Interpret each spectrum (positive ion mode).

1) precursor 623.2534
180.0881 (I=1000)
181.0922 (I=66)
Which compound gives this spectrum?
Tentatively N2,N2-Dimethylguanosine, CN(C)c1nc2c(ncn2C2OC(CO)C(O)C2O)c(=O)[nH]1 or a related isomer (C12H17N5O5, [2M+H]+). This ion alone may not settle the call. RT = 4.2 min Collision energy 35.
Fragment ions: 180.0881 = C7H10N5O+

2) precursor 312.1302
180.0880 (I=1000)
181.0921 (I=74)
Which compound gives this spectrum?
Tentatively N2,N2-Dimethylguanosine, CN(C)c1nc2c(ncn2C2OC(CO)C(O)C2O)c(=O)[nH]1 or a related isomer (C12H17N5O5, [M+H]+). Class: Purine nucleosides. RT = 4.2 min Collision energy 35.
Fragment ions: 180.0880 = C7H10N5O+
Structure candidates for C12H17N5O5 [M+H]+, most likely first: N2,N2-Dimethylguanosine, CN(C)c1nc2c(ncn2C2OC(CO)C(O)C2O)c(=O)[nH]1 (0.28); CCNc1nc2c(=O)[nH]cnc2n1C1OC(CO)C(O)C1O (0.04); something else (0.68)

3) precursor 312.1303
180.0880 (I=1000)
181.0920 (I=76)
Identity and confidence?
Tentatively N2,N2-Dimethylguanosine, CN(C)c1nc2c(ncn2C2OC(CO)C(O)C2O)c(=O)[nH]1 or a related isomer (C12H17N5O5, [M+H]+). Class: Purine nucleosides. RT = 4.2 min Collision energy 35.
Fragment ions: 180.0880 = C7H10N5O+
Structure candidates for C12H17N5O5 [M+H]+, most likely first: N2,N2-Dimethylguanosine, CN(C)c1nc2c(ncn2C2OC(CO)C(O)C2O)c(=O)[nH]1 (0.28); CCNc1nc2c(=O)[nH]cnc2n1C1OC(CO)C(O)C1O (0.04); something else (0.68)

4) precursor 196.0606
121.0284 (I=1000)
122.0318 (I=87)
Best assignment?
Composition C9H10NO4+; not identified further. RT = 3.9 min Collision energy 35.
Fragment ions: 121.0284 = C7H5O2+ loss of C2H5NO2

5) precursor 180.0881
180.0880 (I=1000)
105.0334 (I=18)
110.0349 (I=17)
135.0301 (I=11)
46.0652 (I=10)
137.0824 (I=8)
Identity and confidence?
Composition C7H10N5O+; not identified further. Possibly formed in the source. RT = 4.1 min Collision energy 35.
Fragment ions: 110.0349 = C4H4N3O+ loss of C3H6N2; 135.0301 = C5H3N4O+ loss of C2H7N; 137.0824 = C6H9N4+ loss of HNCO; 180.0880 = C7H10N5O+ precursor

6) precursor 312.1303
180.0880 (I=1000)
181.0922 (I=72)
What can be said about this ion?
Tentatively N2,N2-Dimethylguanosine, CN(C)c1nc2c(ncn2C2OC(CO)C(O)C2O)c(=O)[nH]1 or a related isomer (C12H17N5O5, [M+H]+). Class: Purine nucleosides. RT = 4.1 min Collision energy 35.
Fragment ions: 180.0880 = C7H10N5O+
Structure candidates for C12H17N5O5 [M+H]+, most likely first: N2,N2-Dimethylguanosine, CN(C)c1nc2c(ncn2C2OC(CO)C(O)C2O)c(=O)[nH]1 (0.28); CCNc1nc2c(=O)[nH]cnc2n1C1OC(CO)C(O)C1O (0.04); something else (0.68)

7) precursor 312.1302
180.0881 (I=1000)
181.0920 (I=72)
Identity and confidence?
Tentatively N2,N2-Dimethylguanosine, CN(C)c1nc2c(ncn2C2OC(CO)C(O)C2O)c(=O)[nH]1 or a related isomer (C12H17N5O5, [M+H]+). Class: Purine nucleosides. RT = 4.2 min Collision energy 35.
Fragment ions: 180.0881 = C7H10N5O+
Structure candidates for C12H17N5O5 [M+H]+, most likely first: N2,N2-Dimethylguanosine, CN(C)c1nc2c(ncn2C2OC(CO)C(O)C2O)c(=O)[nH]1 (0.28); CCNc1nc2c(=O)[nH]cnc2n1C1OC(CO)C(O)C1O (0.04); something else (0.68)

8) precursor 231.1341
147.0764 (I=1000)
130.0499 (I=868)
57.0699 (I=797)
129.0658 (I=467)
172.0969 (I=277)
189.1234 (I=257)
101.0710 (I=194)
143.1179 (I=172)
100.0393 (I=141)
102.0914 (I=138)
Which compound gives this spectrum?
Tentatively valerylglutamine, CCCCC(=O)NC(CCC(N)=O)C(=O)O or a related isomer (C10H18N2O4, [M+H]+). Class: Carboxylic acids and derivatives. RT = 4.5 min Collision energy 35.
Fragment ions: 57.0699 = C4H9+; 100.0393 = C4H6NO2+; 101.0710 = C4H9N2O+; 102.0914 = C5H12NO+; 129.0658 = C5H9N2O2+; 130.0499 = C5H8NO3+; 143.1179 = C7H15N2O+ loss of C3H4O3; 147.0764 = C5H11N2O3+ loss of C5H8O; 172.0969 = C8H14NO3+ loss of C2H5NO; 189.1234 = C8H17N2O3+ loss of C2H2O

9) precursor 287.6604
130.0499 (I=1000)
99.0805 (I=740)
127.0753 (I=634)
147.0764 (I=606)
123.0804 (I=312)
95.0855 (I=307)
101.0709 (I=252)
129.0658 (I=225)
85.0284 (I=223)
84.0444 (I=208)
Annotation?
By mass alone: 85.0284 C4H5O2+, 84.0444 C4H6NO+. RT = 4.5 min Collision energy 35.

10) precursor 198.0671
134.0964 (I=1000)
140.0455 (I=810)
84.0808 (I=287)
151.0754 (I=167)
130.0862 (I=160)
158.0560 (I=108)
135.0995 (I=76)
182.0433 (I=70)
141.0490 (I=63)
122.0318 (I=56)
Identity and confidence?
Best ion formula, uncertain: C9H10NO4+. The selected precursor is its M+2 isotope peak. The spectrum may be mixed. RT = 4.4 min Collision energy 35.

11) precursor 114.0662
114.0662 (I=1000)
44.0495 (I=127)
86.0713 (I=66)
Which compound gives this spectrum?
Likely Creatinine, CN1CC(=O)NC1=N (C4H7N3O, [M+H]+). RT = 4.1 min Collision energy 35.
Fragment ions: 44.0495 = C2H6N+ loss of C2H2N2O; 86.0713 = C3H8N3+ loss of CO; 114.0662 = C4H8N3O+ precursor
Structure candidates for C4H7N3O [M+H]+, most likely first: Creatinine, CN1CC(=O)NC1=N (0.85); something else (0.15)

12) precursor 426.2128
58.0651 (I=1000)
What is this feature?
Tentatively O-Desmethyltramadol glucuronide, CN(C)CC1CCCCC1(O)c1cccc(OC2OC(C(=O)O)C(O)C(O)C2O)c1 or a related isomer (C21H31NO8, [M+H]+). Class: Organooxygen compounds. RT = 4.6 min Collision energy 35.
Fragment ions: 58.0651 = C3H8N+
Structure candidates for C21H31NO8 [M+H]+, most likely first: O-Desmethyltramadol glucuronide, CN(C)CC1CCCCC1(O)c1cccc(OC2OC(C(=O)O)C(O)C(O)C2O)c1 (0.51); CN(C)CC1CCCCC1(OC1OC(C(=O)O)C(O)C(O)C1O)c1cccc(O)c1 (0.11); something else (0.38)

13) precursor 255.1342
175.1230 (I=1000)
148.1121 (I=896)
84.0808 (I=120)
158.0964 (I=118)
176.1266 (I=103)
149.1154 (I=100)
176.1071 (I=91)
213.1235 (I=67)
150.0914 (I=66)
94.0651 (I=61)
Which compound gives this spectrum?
[M+H]+ of C12H18N2O4; best candidate, uncertain: pyrraline, NC(CCCCn1c(C=O)ccc1CO)C(=O)O. Class: Carboxylic acids and derivatives. RT = 4.3 min Collision energy 35.
Fragment ions: 84.0808 = C5H10N+; 94.0651 = C6H8N+; 148.1121 = C10H14N+; 150.0914 = C9H12NO+; 158.0964 = C11H12N+ loss of CH7NO4; 175.1230 = C11H15N2+ loss of CH4O4; 176.1071 = C11H14NO+ loss of CH5NO3; 213.1235 = C10H17N2O3+ loss of C2H2O
Structure candidates for C12H18N2O4 [M+H]+, most likely first: pyrraline, NC(CCCCn1c(C=O)ccc1CO)C(=O)O (0.69); NC(CCCCc1cc(CO)[nH]c1C=O)C(=O)O (0.04); something else (0.27)

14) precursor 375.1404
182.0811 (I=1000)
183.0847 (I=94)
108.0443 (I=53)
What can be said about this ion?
Tentatively COc1cc(NC(C)=O)ccc1OC1OC(C(=O)O)C(O)C(O)C1O or a related isomer (C15H19NO9, [M+NH4]+). Class: Organooxygen compounds. RT = 4.0 min Collision energy 35.
Fragment ions: 108.0443 = C6H6NO+; 182.0811 = C9H12NO3+
Structure candidates for C15H19NO9 [M+NH4]+, most likely first: COc1cc(NC(C)=O)ccc1OC1OC(C(=O)O)C(O)C(O)C1O (0.63); COc1ccc(NC(C)=O)cc1OC1OC(C(=O)O)C(O)C(O)C1O (in silico) (0.05); something else (0.32)

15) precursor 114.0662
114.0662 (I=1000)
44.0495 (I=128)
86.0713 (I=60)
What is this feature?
Likely Creatinine, CN1CC(=O)NC1=N (C4H7N3O, [M+H]+). RT = 4.1 min Collision energy 35.
Fragment ions: 44.0495 = C2H6N+ loss of C2H2N2O; 86.0713 = C3H8N3+ loss of CO; 114.0662 = C4H8N3O+ precursor
Structure candidates for C4H7N3O [M+H]+, most likely first: Creatinine, CN1CC(=O)NC1=N (0.85); something else (0.15)

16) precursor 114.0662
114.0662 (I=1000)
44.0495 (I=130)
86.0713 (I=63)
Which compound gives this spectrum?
Likely Creatinine, CN1CC(=O)NC1=N (C4H7N3O, [M+H]+). RT = 4.1 min Collision energy 35.
Fragment ions: 44.0495 = C2H6N+ loss of C2H2N2O; 86.0713 = C3H8N3+ loss of CO; 114.0662 = C4H8N3O+ precursor
Structure candidates for C4H7N3O [M+H]+, most likely first: Creatinine, CN1CC(=O)NC1=N (0.85); something else (0.15)

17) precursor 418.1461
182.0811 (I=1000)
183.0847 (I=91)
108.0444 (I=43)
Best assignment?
Best ion formula, uncertain: C16H24N3O10+. RT = 4.0 min Collision energy 35.
Fragment ions: 108.0444 = C6H6NO+; 182.0811 = C9H12NO3+

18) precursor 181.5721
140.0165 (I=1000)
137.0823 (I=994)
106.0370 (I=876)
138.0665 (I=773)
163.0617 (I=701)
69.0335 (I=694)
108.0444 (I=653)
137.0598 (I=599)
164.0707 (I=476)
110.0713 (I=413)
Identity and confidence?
Unknown. RT = 4.1 min Collision energy 35.

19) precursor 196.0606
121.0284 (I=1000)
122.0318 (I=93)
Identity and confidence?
Composition C9H10NO4+; not identified further. RT = 3.9 min Collision energy 35.
Fragment ions: 121.0284 = C7H5O2+ loss of C2H5NO2

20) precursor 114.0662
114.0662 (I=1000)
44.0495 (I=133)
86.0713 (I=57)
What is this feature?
Likely Creatinine, CN1CC(=O)NC1=N (C4H7N3O, [M+H]+). RT = 4.1 min Collision energy 35.
Fragment ions: 44.0495 = C2H6N+ loss of C2H2N2O; 86.0713 = C3H8N3+ loss of CO; 114.0662 = C4H8N3O+ precursor
Structure candidates for C4H7N3O [M+H]+, most likely first: Creatinine, CN1CC(=O)NC1=N (0.85); something else (0.15)

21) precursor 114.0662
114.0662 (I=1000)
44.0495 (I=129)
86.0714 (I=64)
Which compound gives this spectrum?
Likely Creatinine, CN1CC(=O)NC1=N (C4H7N3O, [M+H]+). RT = 4.0 min Collision energy 35.
Fragment ions: 44.0495 = C2H6N+ loss of C2H2N2O; 86.0714 = C3H8N3+ loss of CO; 114.0662 = C4H8N3O+ precursor
Structure candidates for C4H7N3O [M+H]+, most likely first: Creatinine, CN1CC(=O)NC1=N (0.85); something else (0.15)

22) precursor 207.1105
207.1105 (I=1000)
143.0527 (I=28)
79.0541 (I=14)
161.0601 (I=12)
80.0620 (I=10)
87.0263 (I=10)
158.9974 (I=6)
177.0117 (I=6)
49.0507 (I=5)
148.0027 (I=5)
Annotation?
Composition C9H16N2NaO2+; not identified further. This ion alone may not settle the call. RT = 4.2 min Collision energy 35.

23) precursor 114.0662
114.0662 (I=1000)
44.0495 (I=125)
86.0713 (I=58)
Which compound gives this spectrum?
Likely Creatinine, CN1CC(=O)NC1=N (C4H7N3O, [M+H]+). RT = 4.0 min Collision energy 35.
Fragment ions: 44.0495 = C2H6N+ loss of C2H2N2O; 86.0713 = C3H8N3+ loss of CO; 114.0662 = C4H8N3O+ precursor
Structure candidates for C4H7N3O [M+H]+, most likely first: Creatinine, CN1CC(=O)NC1=N (0.85); something else (0.15)

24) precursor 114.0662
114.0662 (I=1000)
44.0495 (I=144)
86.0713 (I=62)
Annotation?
Likely Creatinine, CN1CC(=O)NC1=N (C4H7N3O, [M+H]+). RT = 4.0 min Collision energy 35.
Fragment ions: 44.0495 = C2H6N+ loss of C2H2N2O; 86.0713 = C3H8N3+ loss of CO; 114.0662 = C4H8N3O+ precursor
Structure candidates for C4H7N3O [M+H]+, most likely first: Creatinine, CN1CC(=O)NC1=N (0.85); something else (0.15)

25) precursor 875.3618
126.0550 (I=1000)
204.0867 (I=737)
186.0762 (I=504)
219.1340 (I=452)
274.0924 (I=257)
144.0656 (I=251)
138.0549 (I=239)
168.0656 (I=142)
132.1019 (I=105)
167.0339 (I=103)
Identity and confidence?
Best ion formula, uncertain: C34H59N4O22+. RT = 4.5 min Collision energy 35.
Fragment ions: 126.0550 = C6H8NO2+; 132.1019 = C6H14NO2+; 138.0549 = C7H8NO2+; 144.0656 = C6H10NO3+; 167.0339 = C8H7O4+; 168.0656 = C8H10NO3+; 186.0762 = C8H12NO4+; 204.0867 = C8H14NO5+; 219.1340 = C9H19N2O4+; 274.0924 = C11H16NO7+

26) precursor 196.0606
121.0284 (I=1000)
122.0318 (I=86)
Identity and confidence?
Composition C9H10NO4+; not identified further. RT = 3.9 min Collision energy 35.
Fragment ions: 121.0284 = C7H5O2+ loss of C2H5NO2

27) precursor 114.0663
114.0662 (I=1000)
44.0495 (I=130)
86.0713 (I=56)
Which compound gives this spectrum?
Likely Creatinine, CN1CC(=O)NC1=N (C4H7N3O, [M+H]+). RT = 4.0 min Collision energy 35.
Fragment ions: 44.0495 = C2H6N+ loss of C2H2N2O; 86.0713 = C3H8N3+ loss of CO; 114.0662 = C4H8N3O+ precursor
Structure candidates for C4H7N3O [M+H]+, most likely first: Creatinine, CN1CC(=O)NC1=N (0.85); something else (0.15)

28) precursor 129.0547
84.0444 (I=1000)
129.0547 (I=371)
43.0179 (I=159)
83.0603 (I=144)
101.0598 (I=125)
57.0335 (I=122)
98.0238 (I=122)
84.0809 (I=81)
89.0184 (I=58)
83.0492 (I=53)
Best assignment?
Composition C6H9O3+; not identified further. Possibly formed in the source. Much of the strong signal is not assigned to this ion. RT = 4.1 min Collision energy 35.

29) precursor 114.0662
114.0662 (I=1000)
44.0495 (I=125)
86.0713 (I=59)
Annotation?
Likely Creatinine, CN1CC(=O)NC1=N (C4H7N3O, [M+H]+). RT = 4.0 min Collision energy 35.
Fragment ions: 44.0495 = C2H6N+ loss of C2H2N2O; 86.0713 = C3H8N3+ loss of CO; 114.0662 = C4H8N3O+ precursor
Structure candidates for C4H7N3O [M+H]+, most likely first: Creatinine, CN1CC(=O)NC1=N (0.85); something else (0.15)

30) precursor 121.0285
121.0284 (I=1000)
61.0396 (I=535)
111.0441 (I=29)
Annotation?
Best ion formula, uncertain: C7H5O2+. RT = 3.9 min Collision energy 35.

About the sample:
Acquired on: Thermo Orbitrap Exploris 480
Run type: pooled QC
This injection: material: Urine; chromatography: Reversed phase; ACQUITY UPLC HSS C18 (100 x 2.1mm,1.8um)
Title: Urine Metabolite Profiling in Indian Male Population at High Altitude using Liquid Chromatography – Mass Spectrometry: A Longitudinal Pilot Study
